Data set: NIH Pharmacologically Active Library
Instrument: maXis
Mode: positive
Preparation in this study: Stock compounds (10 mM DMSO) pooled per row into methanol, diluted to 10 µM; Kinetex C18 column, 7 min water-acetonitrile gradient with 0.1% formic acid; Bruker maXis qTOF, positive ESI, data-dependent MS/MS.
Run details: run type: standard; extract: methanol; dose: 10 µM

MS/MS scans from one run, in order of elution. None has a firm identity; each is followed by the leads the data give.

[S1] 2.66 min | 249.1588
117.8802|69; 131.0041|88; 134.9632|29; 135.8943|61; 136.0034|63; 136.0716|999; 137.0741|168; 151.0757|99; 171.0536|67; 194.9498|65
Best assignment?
Ion formula probably C12H22N2NaO2+. This scan alone may not settle the call. Confidence 0.90.
Peaks:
- 136.0716 = C6H11NNaO+
- 151.0757 = C9H11O2+ (C3H11N2Na lost)

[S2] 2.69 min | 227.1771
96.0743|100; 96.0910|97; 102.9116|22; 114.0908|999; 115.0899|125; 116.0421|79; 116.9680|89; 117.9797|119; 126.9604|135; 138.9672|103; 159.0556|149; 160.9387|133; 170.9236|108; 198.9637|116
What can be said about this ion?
Ion formula C12H23N2O2+; adduct and structure open. This scan alone may not settle the call. Some main peaks are unassigned, so the spectrum may be mixed.

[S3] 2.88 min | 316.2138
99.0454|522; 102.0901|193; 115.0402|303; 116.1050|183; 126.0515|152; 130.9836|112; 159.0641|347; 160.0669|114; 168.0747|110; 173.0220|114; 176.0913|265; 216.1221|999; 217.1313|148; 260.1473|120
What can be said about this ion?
Ion formula probably C16H30NO5+. Confidence 0.57.
Chance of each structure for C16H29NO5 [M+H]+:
- COC(=O)CCC(=O)OCCN1C(C)(C)CC(O)CC1(C)C: 0.14
- none of these: 0.86
Peaks:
- 99.0454 = C5H7O2+
- 102.0901 = C5H12NO+
- 115.0402 = C5H7O3+
- 116.1050 = C6H14NO+
- 159.0641 = C7H11O4+
- 176.0913 = C7H14NO4+
- 216.1221 = C10H18NO4+
- 260.1473 = C12H22NO5+ (C4H8 lost)

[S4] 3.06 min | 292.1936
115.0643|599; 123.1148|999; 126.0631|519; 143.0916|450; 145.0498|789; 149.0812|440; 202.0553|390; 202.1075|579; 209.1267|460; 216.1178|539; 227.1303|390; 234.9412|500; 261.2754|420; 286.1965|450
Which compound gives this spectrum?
Ion formula probably C17H26NO3+. This scan alone may not settle the call. Some main peaks are unassigned, so the spectrum may be mixed.

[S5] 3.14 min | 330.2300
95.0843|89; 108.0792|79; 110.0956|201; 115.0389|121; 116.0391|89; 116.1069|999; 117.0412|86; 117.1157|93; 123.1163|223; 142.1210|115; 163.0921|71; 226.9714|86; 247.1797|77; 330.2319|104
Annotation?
Ion C17H32NO5+, likely [M+H]+ of C17H31NO5; structure open. This scan alone may not settle the call. Confidence 0.81.
Peaks:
- 95.0843 = C7H11+
- 108.0792 = C7H10N+
- 110.0956 = C7H12N+
- 115.0389 = C5H7O3+
- 116.1069 = C6H14NO+
- 123.1163 = C9H15+
- 142.1210 = C8H16NO+

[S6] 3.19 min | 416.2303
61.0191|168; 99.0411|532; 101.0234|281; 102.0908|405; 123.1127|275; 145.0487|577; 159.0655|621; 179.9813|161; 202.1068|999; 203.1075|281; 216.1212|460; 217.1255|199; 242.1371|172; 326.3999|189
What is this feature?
Ion C20H34NO8+, likely [M+H]+ of C20H33NO8; structure open. This scan alone may not settle the call. Confidence 0.90.
Chance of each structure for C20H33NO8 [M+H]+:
- COC(=O)CCC(=O)OCCN1C(C)(C)CC(OC(=O)CCC(=O)O)CC1(C)C (in silico): 0.14
- none of these: 0.86
Peaks:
- 101.0234 = C4H5O3+
- 102.0908 = C5H12NO+
- 145.0487 = C6H9O4+
- 159.0655 = C7H11O4+
- 202.1068 = C9H16NO4+
- 216.1212 = C10H18NO4+
- 242.1371 = C12H20NO4+

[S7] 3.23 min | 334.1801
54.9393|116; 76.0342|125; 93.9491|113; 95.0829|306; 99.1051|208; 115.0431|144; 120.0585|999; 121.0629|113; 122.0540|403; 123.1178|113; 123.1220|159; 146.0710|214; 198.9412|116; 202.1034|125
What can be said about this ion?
Tentatively Adiphenine, CCN(CC)CCOC(=O)C(c1ccccc1)c1ccccc1 (C20H25NO2, [M+Na]+). This ion alone may not settle the call. Confidence 0.54.
Peaks:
- 123.1178 = C9H15+

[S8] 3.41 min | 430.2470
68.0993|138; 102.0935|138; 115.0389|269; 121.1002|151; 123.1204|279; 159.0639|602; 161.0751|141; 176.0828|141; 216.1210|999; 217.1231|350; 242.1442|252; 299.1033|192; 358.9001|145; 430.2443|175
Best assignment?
Likely COC(=O)CCC(=O)OCCN1C(C)(C)CC(OC(=O)CCC(=O)OC)CC1(C)C (C21H35NO8, [M+H]+). This scan alone may not settle the call. Confidence 0.73.
Chance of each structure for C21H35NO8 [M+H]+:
- COC(=O)CCC(=O)OCCN1C(C)(C)CC(OC(=O)CCC(=O)OC)CC1(C)C: 0.73
- none of these: 0.27
Peaks:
- 115.0389 = C5H7O3+ (*C(=O)CCC(=O)OC)
- 121.1002 = C9H13+
- 159.0639 = C7H11O4+ (*CCOC(=O)CCC(=O)OC)
- 216.1210 = C10H18NO4+
- 430.2443 = C21H36NO8+ precursor

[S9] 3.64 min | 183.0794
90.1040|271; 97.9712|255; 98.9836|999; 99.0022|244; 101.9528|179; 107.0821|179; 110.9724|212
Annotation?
Ion formula probably C6H16O4P+.

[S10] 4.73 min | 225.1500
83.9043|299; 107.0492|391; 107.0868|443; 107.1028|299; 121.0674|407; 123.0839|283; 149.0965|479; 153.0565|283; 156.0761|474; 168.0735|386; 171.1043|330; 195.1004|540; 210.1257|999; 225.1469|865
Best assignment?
Ion formula probably C13H21O3+. This scan alone may not settle the call. Some main peaks are unassigned, so the spectrum may be mixed.

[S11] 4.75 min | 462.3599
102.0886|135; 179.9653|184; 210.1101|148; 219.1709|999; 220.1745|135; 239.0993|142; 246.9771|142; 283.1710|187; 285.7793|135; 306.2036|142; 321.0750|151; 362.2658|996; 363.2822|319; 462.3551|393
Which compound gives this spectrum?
Ion formula probably C28H48NO4+. This scan alone may not settle the call. Some main peaks are unassigned, so the spectrum may be mixed.

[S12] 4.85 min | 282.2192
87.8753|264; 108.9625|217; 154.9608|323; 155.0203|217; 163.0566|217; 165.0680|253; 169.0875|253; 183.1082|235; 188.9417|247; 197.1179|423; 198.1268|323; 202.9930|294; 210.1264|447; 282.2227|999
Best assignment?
Ion formula probably C20H28N+. This scan alone may not settle the call. Some main peaks are unassigned, so the spectrum may be mixed.

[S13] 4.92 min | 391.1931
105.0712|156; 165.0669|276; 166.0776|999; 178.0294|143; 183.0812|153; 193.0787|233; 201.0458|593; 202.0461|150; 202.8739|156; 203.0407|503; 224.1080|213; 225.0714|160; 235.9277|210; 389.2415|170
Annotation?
Tentatively Meclizine, Cc1cccc(CN2CCN(C(c3ccccc3)c3ccc(Cl)cc3)CC2)c1 (C25H27ClN2, [M+H]+). Confidence 0.61.
Chance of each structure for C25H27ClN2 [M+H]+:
- Meclizine, Cc1cccc(CN2CCN(C(c3ccccc3)c3ccc(Cl)cc3)CC2)c1: 0.61
- Cc1ccc(CN2CCN(C(c3ccccc3)c3ccc(Cl)cc3)CC2)cc1: 0.06
- none of these: 0.33
Peaks:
- 105.0712 = C8H9+
- 193.0787 = C12H14Cl+

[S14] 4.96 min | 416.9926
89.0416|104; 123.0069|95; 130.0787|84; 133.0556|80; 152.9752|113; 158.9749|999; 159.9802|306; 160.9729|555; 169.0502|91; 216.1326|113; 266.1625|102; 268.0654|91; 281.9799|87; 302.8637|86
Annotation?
Likely inorganic or metal-containing ion. This scan alone may not settle the call. Confidence 0.60.

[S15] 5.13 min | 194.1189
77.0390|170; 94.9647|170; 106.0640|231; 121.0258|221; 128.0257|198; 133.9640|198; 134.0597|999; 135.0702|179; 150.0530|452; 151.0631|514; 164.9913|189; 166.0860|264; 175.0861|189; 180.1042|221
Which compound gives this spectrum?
Tentatively Ethyl 4-(dimethylamino)benzoate, CCOC(=O)c1ccc(N(C)C)cc1 (C11H15NO2, [M+H]+). Confidence 0.56.
Chance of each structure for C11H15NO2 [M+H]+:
- Ethyl 4-(dimethylamino)benzoate, CCOC(=O)c1ccc(N(C)C)cc1: 0.56
- m-Cumenyl methylcarbamate, CNC(=O)Oc1cccc(C(C)C)c1: 0.10
- none of these: 0.34
Peaks:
- 77.0390 = C6H5+
- 106.0640 = C7H8N+ (C4H8O2 lost)
- 134.0597 = C8H8NO+ (C3H8O lost)
- 150.0530 = C8H8NO2+ (C3H8 lost)
- 166.0860 = C9H12NO2+ (C2H4 lost)

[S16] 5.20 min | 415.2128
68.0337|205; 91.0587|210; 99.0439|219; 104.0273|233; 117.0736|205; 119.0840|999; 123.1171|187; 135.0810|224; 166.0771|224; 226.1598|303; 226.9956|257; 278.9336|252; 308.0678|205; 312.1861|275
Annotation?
Ion formula C24H31O6+; adduct and structure open. This scan alone may not settle the call.

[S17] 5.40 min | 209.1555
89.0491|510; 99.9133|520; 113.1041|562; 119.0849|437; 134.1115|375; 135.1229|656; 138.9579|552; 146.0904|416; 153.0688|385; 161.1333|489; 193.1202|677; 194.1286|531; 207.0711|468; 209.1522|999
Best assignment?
Ion formula probably C13H21O2+. This scan alone may not settle the call. Some main peaks are unassigned, so the spectrum may be mixed.

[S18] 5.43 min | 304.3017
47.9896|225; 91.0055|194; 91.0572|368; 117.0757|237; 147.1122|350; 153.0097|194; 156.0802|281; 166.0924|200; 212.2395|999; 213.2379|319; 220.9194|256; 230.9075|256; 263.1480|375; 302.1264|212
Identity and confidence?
Ion formula probably C21H38N+. Some main peaks are unassigned, so the spectrum may be mixed.

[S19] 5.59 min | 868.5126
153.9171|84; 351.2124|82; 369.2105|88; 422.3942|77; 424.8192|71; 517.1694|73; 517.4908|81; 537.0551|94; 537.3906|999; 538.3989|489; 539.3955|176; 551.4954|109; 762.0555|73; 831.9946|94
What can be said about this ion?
Ion formula probably C45H74NO15+. This scan alone may not settle the call. Confidence 0.77.
Peaks:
- 369.2105 = C16H33O9+
- 422.3942 = C27H52NO2+
- 517.4908 = C35H65O2+
- 537.3906 = C35H53O4+
- 551.4954 = C35H67O4+

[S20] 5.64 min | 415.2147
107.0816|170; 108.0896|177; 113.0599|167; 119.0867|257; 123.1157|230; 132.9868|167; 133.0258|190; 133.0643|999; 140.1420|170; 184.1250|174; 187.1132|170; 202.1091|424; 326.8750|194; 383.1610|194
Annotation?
Ion formula probably C24H31O6+. This scan alone may not settle the call. Some main peaks are unassigned, so the spectrum may be mixed.

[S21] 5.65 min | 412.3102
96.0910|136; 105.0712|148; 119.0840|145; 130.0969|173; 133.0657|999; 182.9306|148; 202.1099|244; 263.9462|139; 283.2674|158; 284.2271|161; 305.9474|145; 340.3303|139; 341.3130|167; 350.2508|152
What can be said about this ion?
Ion formula probably C23H42NO5+. This scan alone may not settle the call. Some main peaks are unassigned, so the spectrum may be mixed.

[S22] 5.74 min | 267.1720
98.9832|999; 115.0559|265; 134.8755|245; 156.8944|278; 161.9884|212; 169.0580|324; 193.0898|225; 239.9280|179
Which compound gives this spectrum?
Ion formula probably C12H28O4P+. Some main peaks are unassigned, so the spectrum may be mixed.

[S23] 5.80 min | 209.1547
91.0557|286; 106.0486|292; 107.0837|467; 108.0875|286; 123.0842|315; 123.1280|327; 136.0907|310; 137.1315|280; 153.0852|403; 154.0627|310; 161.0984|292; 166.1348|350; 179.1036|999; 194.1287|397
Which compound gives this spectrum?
Ion formula probably C13H21O2+. This scan alone may not settle the call. Some main peaks are unassigned, so the spectrum may be mixed.

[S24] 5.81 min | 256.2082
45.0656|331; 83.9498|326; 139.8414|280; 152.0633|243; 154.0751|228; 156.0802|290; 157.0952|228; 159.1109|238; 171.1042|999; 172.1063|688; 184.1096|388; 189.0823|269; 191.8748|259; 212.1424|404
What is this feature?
Ion formula probably C18H26N+. This scan alone may not settle the call. Some main peaks are unassigned, so the spectrum may be mixed.

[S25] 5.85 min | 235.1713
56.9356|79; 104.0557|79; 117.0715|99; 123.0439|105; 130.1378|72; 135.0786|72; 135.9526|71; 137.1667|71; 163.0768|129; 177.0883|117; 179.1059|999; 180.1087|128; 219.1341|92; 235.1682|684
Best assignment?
Ion C15H23O2+, likely [M+H]+ of C15H22O2; structure open. Confidence 0.82.
Peaks:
- 123.0439 = C7H7O2+
- 135.0786 = C9H11O+
- 163.0768 = C10H11O2+ (C5H12 lost)
- 179.1059 = C11H15O2+ (C4H8 lost)
- 235.1682 = C15H23O2+ precursor

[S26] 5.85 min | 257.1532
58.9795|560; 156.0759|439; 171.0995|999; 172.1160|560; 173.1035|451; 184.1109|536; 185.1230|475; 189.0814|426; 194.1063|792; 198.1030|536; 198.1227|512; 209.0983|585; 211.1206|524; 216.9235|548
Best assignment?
Ion formula probably C15H22NaO2+. This ion alone may not settle the call. Some main peaks are unassigned, so the spectrum may be mixed.

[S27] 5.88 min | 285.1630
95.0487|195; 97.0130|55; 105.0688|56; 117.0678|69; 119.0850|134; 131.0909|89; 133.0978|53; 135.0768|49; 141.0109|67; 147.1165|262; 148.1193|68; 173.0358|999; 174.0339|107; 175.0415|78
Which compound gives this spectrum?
Ion C15H26O3P+, likely [M+H]+ of C15H25O3P; structure open. Likely class: Benzene and substituted derivatives. This scan alone may not settle the call. Confidence 0.90.
Peaks:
- 105.0688 = C8H9+
- 117.0678 = C9H9+
- 119.0850 = C9H11+
- 147.1165 = C11H15+
- 173.0358 = C7H10O3P+

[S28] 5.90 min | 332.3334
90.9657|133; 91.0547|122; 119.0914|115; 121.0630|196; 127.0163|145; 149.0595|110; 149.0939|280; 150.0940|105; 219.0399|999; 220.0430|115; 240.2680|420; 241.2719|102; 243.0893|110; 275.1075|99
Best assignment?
Ion formula probably C23H42N+. Some main peaks are unassigned, so the spectrum may be mixed.

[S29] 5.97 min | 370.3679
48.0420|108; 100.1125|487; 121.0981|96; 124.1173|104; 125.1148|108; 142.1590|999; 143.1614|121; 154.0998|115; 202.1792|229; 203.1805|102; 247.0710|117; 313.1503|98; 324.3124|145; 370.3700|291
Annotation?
Ion formula probably C23H48NO2+. Confidence 0.67.
Peaks:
- 100.1125 = C6H14N+
- 142.1590 = C9H20N+
- 202.1792 = C11H24NO2+
- 370.3700 = C23H48NO2+ precursor
